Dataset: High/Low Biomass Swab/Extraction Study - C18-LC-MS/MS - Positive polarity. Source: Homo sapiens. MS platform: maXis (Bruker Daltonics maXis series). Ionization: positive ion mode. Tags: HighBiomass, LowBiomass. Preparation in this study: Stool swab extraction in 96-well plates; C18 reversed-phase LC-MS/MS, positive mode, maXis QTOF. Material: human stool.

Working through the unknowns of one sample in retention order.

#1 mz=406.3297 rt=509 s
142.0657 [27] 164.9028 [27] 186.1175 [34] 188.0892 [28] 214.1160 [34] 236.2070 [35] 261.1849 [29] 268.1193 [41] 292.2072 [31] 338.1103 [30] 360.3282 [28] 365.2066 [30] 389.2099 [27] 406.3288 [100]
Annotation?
Ion formula probably C23H45NNaO3+. This ion alone may not settle the call. Much of the strong signal is not assigned to this ion.

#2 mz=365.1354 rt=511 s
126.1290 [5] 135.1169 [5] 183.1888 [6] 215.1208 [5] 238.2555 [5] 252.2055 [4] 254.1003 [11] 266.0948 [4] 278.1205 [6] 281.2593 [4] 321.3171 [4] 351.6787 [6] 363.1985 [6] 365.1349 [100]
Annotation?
Ion formula probably C20H22NaO5+. This ion alone may not settle the call.

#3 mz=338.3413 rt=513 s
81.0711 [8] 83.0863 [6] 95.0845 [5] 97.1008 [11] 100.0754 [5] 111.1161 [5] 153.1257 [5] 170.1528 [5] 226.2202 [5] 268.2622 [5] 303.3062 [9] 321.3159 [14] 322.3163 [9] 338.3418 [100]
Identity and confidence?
Probably FA 22:1 amide, C22H43NO, as [M+H]+.
Assigned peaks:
  81.0711 C6H9+
  83.0863 C6H11+
  95.0845 C7H11+
  97.1008 C7H13+
  100.0754 C5H10NO+
  111.1161 C8H15+
  170.1528 C10H20NO+
  268.2622 C17H34NO+ loss of C5H10
  303.3062 C22H39+ loss of H2O + NH3
  321.3159 C22H41O+ loss of NH3
  338.3418 C22H44NO+ (precursor)

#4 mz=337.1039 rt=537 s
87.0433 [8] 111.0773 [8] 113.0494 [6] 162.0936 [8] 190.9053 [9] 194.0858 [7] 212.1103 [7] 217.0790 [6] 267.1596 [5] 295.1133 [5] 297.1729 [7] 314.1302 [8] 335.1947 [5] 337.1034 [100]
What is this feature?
Low-mass fragments fit 87.0433 C4H7O2+.

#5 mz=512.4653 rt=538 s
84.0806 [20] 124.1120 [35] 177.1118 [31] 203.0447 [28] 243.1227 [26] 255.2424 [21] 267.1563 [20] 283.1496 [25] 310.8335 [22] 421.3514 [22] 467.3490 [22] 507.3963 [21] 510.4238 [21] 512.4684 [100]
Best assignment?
Low-mass fragments fit 84.0806 C5H10N+.

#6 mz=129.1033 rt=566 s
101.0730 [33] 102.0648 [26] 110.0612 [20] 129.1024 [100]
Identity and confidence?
The ion is C6H13N2O+. A better scan would help confirm this.

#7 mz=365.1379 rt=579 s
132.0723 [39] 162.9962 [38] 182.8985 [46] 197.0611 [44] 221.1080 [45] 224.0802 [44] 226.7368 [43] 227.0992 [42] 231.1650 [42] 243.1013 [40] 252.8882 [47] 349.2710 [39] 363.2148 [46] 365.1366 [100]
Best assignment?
Ion formula probably C20H22NaO5+. This ion alone may not settle the call. Much of the strong signal is not assigned to this ion.

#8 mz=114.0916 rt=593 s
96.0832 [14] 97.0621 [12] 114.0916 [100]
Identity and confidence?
Ion formula probably C6H12NO+. A better scan would help confirm this.

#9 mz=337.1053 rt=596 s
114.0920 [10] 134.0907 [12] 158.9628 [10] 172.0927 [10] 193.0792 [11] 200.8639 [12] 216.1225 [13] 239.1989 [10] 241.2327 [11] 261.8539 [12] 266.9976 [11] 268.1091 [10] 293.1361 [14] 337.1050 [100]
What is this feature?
Ion formula probably C18H18NaO5+. This ion alone may not settle the call.

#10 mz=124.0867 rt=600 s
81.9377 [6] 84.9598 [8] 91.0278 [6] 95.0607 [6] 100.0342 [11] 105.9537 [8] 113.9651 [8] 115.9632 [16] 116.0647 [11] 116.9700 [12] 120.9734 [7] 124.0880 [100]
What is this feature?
The ion is C6H10N3+. A better scan would help confirm this.
